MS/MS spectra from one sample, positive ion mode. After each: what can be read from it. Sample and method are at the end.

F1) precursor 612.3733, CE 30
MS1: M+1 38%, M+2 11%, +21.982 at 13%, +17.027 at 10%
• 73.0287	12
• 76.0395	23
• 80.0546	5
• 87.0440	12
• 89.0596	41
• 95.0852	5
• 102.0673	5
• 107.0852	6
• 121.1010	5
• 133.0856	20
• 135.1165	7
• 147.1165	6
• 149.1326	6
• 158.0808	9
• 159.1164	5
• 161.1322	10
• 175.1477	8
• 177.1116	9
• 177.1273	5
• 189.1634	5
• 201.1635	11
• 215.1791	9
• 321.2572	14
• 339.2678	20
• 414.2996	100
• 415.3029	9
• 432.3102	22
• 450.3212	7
Losses from the precursor: C6H12O6 to 432.3102. Ion C32H54NO10+, likely [M+H]+ of C32H53NO10; structure open. Class: Steroids and steroid derivatives. Estimated probability 0.85. Eluted at 607 s.
Possible structures for C32H53NO10 [M+H]+ (probability): CC(CCC(=O)NCC(=O)O)C1CCC2C3C(O)CC4CC(OC5OC(CO)C(O)C(O)C5O)CCC4(C)C3CCC12C (in silico) 8%; CC(CCC(=O)NCC(=O)O)C1CCC2C3CCC4CC(OC5OC(CO)C(O)C(O)C5O)CCC4(C)C3CC(O)C12C 5%; other 87%

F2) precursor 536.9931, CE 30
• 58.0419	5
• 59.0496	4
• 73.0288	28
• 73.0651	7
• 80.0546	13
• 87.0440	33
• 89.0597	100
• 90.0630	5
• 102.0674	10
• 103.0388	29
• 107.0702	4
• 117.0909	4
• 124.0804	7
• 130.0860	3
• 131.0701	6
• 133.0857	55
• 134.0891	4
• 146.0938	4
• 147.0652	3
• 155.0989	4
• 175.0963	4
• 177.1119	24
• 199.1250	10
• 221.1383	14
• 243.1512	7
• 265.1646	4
Low-mass fragments fit 103.0388 C4H7O3+, 89.0597 C4H9O2+, 87.0440 C4H7O2+, 73.0651 C4H9O+, 73.0288 C3H5O2+. Possible markers: 89.0597 (polyethylene glycol unit). The spectrum may be mixed. Eluted at 596 s.

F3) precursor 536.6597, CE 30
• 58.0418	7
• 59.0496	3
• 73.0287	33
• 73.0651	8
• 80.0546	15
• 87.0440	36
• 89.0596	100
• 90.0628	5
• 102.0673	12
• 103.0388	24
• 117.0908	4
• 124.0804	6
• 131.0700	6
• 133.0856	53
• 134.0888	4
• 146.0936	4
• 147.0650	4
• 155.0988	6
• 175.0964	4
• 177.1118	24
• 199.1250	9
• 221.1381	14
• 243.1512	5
Low-mass fragments fit 103.0388 C4H7O3+, 89.0596 C4H9O2+, 87.0440 C4H7O2+, 73.0651 C4H9O+, 73.0287 C3H5O2+. Possible markers: 89.0596 (polyethylene glycol unit). The spectrum may be mixed. Eluted at 595 s.

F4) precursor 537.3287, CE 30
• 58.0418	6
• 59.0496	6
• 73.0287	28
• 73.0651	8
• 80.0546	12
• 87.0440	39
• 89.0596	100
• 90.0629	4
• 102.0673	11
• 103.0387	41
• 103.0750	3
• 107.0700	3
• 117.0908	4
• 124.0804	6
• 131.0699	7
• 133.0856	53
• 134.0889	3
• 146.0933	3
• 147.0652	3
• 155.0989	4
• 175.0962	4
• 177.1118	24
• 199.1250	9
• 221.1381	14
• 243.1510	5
Low-mass fragments fit 103.0387 C4H7O3+, 89.0596 C4H9O2+, 87.0440 C4H7O2+, 73.0651 C4H9O+, 73.0287 C3H5O2+. Possible markers: 89.0596 (polyethylene glycol unit). The spectrum may be mixed. Eluted at 598 s.

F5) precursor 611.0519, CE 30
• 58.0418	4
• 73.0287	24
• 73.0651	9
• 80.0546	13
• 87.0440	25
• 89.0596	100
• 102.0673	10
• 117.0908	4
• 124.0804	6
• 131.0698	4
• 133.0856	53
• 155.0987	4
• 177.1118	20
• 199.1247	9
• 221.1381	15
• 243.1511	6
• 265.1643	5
Reads as multiply charged ion. This ion alone may not settle the call. Estimated probability 0.90. The spectrum may be mixed. Eluted at 608 s.

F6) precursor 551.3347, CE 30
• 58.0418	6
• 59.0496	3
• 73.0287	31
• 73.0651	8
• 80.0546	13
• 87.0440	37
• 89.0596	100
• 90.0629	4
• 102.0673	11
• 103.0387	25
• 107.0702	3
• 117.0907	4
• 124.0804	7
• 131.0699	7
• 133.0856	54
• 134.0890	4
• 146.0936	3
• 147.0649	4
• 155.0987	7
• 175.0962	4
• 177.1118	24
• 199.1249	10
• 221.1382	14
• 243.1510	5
Low-mass fragments fit 103.0387 C4H7O3+, 89.0596 C4H9O2+, 87.0440 C4H7O2+, 73.0651 C4H9O+, 73.0287 C3H5O2+. Possible markers: 89.0596 (polyethylene glycol unit). Tentative formulas, best first: C27H52O9P+ (86% of fragment height). The spectrum may be mixed. Eluted at 598 s.

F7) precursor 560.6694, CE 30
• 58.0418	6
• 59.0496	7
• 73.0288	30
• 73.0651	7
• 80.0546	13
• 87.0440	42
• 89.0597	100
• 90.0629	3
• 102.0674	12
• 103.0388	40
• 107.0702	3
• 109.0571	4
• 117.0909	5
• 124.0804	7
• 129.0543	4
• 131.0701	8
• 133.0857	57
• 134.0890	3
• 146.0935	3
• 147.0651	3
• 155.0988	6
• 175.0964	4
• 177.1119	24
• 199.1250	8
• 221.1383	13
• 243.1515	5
Low-mass fragments fit 131.0701 C6H11O3+, 103.0388 C4H7O3+, 89.0597 C4H9O2+, 87.0440 C4H7O2+, 73.0288 C3H5O2+. Possible markers: 89.0597 (polyethylene glycol unit). The spectrum may be mixed. Eluted at 604 s.

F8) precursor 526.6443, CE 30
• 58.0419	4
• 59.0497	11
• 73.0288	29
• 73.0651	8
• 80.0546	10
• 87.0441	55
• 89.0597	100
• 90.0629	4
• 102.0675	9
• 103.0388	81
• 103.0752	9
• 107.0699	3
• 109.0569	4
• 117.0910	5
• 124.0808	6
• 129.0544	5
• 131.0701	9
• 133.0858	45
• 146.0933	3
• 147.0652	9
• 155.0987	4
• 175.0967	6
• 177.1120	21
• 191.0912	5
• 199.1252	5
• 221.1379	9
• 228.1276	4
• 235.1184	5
Low-mass fragments fit 103.0388 C4H7O3+, 89.0597 C4H9O2+, 87.0441 C4H7O2+, 73.0288 C3H5O2+, 59.0497 C3H7O+. Possible markers: 89.0597 (polyethylene glycol unit). The spectrum may be mixed. Eluted at 601 s.

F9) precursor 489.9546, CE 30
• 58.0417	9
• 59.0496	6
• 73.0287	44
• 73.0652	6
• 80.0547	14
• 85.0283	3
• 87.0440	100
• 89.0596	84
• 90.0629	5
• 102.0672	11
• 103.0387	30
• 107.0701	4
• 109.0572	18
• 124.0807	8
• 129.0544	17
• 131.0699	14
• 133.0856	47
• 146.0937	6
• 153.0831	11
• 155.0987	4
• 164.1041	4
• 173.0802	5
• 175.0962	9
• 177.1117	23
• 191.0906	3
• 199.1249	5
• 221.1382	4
Low-mass fragments fit 129.0544 C6H9O3+, 103.0387 C4H7O3+, 89.0596 C4H9O2+, 87.0440 C4H7O2+, 73.0287 C3H5O2+. Possible markers: 89.0596 (polyethylene glycol unit). Tentative formulas, best first: C9H15ClNO16P2+ (79% of fragment height). The spectrum may be mixed. Eluted at 588 s.

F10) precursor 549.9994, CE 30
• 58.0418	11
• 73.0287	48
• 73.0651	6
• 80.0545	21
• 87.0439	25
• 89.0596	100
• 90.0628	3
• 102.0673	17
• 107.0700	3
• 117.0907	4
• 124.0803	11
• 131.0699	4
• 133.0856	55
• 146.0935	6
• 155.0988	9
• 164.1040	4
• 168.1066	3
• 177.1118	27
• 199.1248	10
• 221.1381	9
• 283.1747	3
Reads as multiply charged ion. This ion alone may not settle the call. Estimated probability 0.90. The spectrum may be mixed. Eluted at 599 s.

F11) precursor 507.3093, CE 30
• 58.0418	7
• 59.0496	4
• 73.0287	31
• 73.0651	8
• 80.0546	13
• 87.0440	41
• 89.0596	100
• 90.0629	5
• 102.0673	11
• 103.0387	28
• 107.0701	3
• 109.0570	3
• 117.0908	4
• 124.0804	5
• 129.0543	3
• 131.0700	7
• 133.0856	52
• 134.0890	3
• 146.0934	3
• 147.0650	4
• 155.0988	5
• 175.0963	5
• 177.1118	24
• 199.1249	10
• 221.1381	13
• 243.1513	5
Low-mass fragments fit 103.0387 C4H7O3+, 89.0596 C4H9O2+, 87.0440 C4H7O2+, 73.0651 C4H9O+, 73.0287 C3H5O2+. Possible markers: 89.0596 (polyethylene glycol unit). The spectrum may be mixed. Eluted at 586 s.

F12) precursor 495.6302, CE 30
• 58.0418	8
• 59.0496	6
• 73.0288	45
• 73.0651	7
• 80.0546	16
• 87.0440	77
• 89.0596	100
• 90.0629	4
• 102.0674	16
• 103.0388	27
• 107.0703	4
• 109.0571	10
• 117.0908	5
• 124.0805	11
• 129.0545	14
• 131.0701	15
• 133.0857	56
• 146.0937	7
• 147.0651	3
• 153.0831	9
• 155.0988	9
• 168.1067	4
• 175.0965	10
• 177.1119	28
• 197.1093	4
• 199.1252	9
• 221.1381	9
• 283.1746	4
Low-mass fragments fit 131.0701 C6H11O3+, 103.0388 C4H7O3+, 89.0596 C4H9O2+, 87.0440 C4H7O2+, 73.0288 C3H5O2+. Possible markers: 89.0596 (polyethylene glycol unit). The spectrum may be mixed. Eluted at 587 s.

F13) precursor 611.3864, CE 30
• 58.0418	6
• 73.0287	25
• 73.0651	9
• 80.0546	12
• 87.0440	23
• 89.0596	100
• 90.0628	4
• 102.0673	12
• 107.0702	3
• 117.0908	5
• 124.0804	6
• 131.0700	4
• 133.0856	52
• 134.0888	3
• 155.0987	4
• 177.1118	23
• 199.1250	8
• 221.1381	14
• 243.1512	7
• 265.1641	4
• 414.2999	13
Low-mass fragments fit 89.0596 C4H9O2+, 87.0440 C4H7O2+, 73.0651 C4H9O+, 73.0287 C3H5O2+. Possible markers: 89.0596 (polyethylene glycol unit). The spectrum may be mixed. Eluted at 609 s.

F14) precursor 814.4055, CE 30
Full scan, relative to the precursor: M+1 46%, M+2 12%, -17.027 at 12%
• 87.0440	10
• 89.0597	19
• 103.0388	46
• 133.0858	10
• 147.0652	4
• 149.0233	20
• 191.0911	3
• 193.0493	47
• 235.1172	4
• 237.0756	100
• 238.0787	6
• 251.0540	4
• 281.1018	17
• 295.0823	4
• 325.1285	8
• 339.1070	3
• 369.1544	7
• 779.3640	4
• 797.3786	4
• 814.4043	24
Low-mass fragments fit 103.0388 C4H7O3+, 89.0597 C4H9O2+, 87.0440 C4H7O2+. Possible markers: 89.0597 (polyethylene glycol unit). Eluted at 605 s.

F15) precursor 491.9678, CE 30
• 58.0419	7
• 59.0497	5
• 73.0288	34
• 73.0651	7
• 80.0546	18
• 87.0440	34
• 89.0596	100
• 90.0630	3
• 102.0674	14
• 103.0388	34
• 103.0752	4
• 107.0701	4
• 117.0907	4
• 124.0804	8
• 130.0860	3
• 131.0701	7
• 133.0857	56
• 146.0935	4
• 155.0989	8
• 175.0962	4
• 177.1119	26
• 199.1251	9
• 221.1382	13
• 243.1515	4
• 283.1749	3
Low-mass fragments fit 131.0701 C6H11O3+, 103.0388 C4H7O3+, 89.0596 C4H9O2+, 87.0440 C4H7O2+, 73.0288 C3H5O2+. Possible markers: 89.0596 (polyethylene glycol unit). The spectrum may be mixed. Eluted at 586 s.

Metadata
Acquired on: Thermo Scientific Q Exactive Plus
Accession: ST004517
